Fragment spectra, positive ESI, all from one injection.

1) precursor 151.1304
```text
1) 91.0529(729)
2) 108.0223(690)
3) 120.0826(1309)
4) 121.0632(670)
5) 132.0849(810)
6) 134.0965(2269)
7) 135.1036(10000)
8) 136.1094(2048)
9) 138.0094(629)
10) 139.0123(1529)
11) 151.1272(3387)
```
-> Not annotated. RT = 5.7 min

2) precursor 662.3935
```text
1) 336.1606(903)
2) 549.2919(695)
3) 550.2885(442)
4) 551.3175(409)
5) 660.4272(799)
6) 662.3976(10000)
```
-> Tentatively Enniatin B, CC(C)C1OC(=O)C(C(C)C)N(C)C(=O)C(C(C)C)OC(=O)C(C(C)C)N(C)C(=O)C(C(C)C)OC(=O)C(C(C)C)N(C)C1=O (C33H57N3O9, [M+Na]+). Class: Peptidomimetics. This scan alone may not settle the call. RT = 7.2 min.
Possible structures for C33H57N3O9 [M+Na]+ (probability): Enniatin B, CC(C)C1OC(=O)C(C(C)C)N(C)C(=O)C(C(C)C)OC(=O)C(C(C)C)N(C)C(=O)C(C(C)C)OC(=O)C(C(C)C)N(C)C1=O 65% | CCC(C)C1OC(=O)C(C(C)C)N(C)C(=O)C(C(C)C)OC(=O)C(C(C)C)N(C)C(=O)C(C(C)C)OC(=O)C(C(C)C)NC1=O 3% | not listed 32%

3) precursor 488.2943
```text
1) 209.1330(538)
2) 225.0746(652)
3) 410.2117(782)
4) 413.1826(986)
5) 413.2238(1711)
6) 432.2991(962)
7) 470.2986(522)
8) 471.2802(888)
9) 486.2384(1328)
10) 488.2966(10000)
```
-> Ion formula probably C26H43NNaO6+. This ion alone may not settle the call. RT = 3.5 min

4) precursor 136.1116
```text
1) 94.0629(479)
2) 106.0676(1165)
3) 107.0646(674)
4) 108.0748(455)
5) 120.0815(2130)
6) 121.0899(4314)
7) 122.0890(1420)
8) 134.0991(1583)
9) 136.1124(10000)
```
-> Composition C9H14N+; not identified further. This scan alone may not settle the call. RT = 9.2 min.
Peak formulas, by exact mass: 136.1124 = C9H14N+ (precursor) | 120.0815 = C8H10N+ (loss of CH4)

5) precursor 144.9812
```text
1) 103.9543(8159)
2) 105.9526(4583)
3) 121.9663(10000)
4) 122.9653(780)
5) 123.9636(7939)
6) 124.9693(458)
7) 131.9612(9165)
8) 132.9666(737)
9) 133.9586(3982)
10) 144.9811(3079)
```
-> Likely inorganic or metal-containing ion. RT = 9.6 min

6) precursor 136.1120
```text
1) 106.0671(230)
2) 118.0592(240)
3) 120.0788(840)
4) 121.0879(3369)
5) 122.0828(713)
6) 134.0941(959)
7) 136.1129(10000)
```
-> Composition C9H14N+; not identified further. Class: Pyridines and derivatives. This scan alone may not settle the call. RT = 9.8 min

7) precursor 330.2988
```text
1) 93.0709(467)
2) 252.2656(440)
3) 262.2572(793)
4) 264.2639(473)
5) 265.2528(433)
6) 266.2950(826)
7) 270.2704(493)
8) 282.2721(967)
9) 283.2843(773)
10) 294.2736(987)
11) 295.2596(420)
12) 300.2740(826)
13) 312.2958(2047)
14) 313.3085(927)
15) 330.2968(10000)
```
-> Ion formula probably C19H40NO3+. The call may need more than this one scan. RT = 5.6 min

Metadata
Species named by the depositors: Fungi
Mass spectrometer: maXis
Study design: A collection of fungal isolates from varied environments profiled by LC-MS on a maXis instrument for the GNPS platform.
This injection: method: maXis
Project: Fungi Collection
Keywords: Fungi
